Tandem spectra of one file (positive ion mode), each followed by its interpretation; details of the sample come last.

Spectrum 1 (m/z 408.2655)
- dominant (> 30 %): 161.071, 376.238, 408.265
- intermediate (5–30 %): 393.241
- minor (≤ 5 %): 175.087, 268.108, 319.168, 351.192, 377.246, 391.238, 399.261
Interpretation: Ion formula probably C25H34N3O2+. A better scan would help confirm this. Elutes at 72.5 min.

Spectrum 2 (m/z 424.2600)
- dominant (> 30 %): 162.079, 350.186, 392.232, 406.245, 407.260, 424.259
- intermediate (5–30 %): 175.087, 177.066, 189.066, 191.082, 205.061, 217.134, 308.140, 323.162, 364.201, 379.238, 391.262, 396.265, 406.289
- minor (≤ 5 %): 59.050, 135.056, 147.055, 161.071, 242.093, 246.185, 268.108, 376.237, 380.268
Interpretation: Neutral losses: CO to 396.265. By mass alone: 162.079 C7H8N5+. Elutes at 72.4 min.

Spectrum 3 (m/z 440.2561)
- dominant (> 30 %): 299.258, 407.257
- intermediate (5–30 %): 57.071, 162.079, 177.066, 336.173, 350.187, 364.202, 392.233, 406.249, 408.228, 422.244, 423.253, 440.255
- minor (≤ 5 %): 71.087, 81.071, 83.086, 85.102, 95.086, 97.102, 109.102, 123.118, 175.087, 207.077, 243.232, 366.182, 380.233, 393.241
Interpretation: Ion formula probably C25H34N3O4+. This spectrum alone may not be enough to confirm it. Elutes at 72.4 min.

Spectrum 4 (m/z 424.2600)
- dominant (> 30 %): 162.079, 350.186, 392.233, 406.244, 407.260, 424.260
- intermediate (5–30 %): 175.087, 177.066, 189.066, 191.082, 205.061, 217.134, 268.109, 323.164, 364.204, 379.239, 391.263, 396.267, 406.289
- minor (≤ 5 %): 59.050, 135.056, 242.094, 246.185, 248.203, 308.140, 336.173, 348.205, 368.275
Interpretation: Ion formula probably C25H34N3O3+. A better scan would help confirm this. Elutes at 72.4 min.

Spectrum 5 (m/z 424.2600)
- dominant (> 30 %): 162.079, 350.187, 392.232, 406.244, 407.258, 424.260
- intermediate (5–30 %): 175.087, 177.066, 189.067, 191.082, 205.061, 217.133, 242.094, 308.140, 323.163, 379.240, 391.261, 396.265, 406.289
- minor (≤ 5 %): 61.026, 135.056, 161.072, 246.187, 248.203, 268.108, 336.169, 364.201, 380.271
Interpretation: Ion formula probably C25H34N3O3+. A better scan would help confirm this. Elutes at 72.4 min.

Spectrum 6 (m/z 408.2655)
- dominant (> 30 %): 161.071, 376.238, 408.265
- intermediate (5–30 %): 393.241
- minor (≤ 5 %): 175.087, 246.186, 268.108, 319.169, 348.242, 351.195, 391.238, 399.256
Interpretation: Ion formula probably C25H34N3O2+. A better scan would help confirm this. Elutes at 72.5 min.

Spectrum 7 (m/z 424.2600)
- dominant (> 30 %): 162.079 [C9H10N2O+•], 350.186, 392.232, 406.244, 407.260 [C25H33N3O2+•], 424.260 [precursor]
- intermediate (5–30 %): 175.087 [C10H11N2O+], 177.066 [C9H9N2O2+], 189.066 [C10H9N2O2+], 205.062 [C10H9N2O3+], 217.134 [C13H17N2O+], 268.108, 308.140 [C18H18N3O2+ (loss of C7H16O)], 323.164 [C19H21N3O2+•], 364.202, 379.240 [C24H31N2O2+ (loss of CH3NO)], 391.262, 396.264, 406.289
- minor (≤ 5 %): 59.050 [C3H7O+], 135.055 [C7H7N2O+], 147.055 [C8H7N2O+], 191.082 [C10H11N2O2+], 246.186 [C16H24NO+ (loss of C9H10N2O2)], 248.202 [C16H26NO+ (loss of C9H8N2O2)], 375.209 [C24H27N2O2+ (loss of CH7NO)], 378.211, 392.277
Interpretation: The ion is C25H34N3O3+. A better scan would help confirm this. Elutes at 72.5 min.

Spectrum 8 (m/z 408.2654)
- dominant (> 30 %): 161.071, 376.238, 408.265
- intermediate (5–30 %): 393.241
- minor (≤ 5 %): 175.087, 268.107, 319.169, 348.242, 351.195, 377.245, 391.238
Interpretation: Ion formula probably C25H34N3O2+. A better scan would help confirm this. Elutes at 72.4 min.

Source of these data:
Organism: Streptomyces coelicolor
Acquired on: Diones UltiMate 3000
Preparation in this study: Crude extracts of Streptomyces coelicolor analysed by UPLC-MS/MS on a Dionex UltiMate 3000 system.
Project: Streptomyces data August 2019
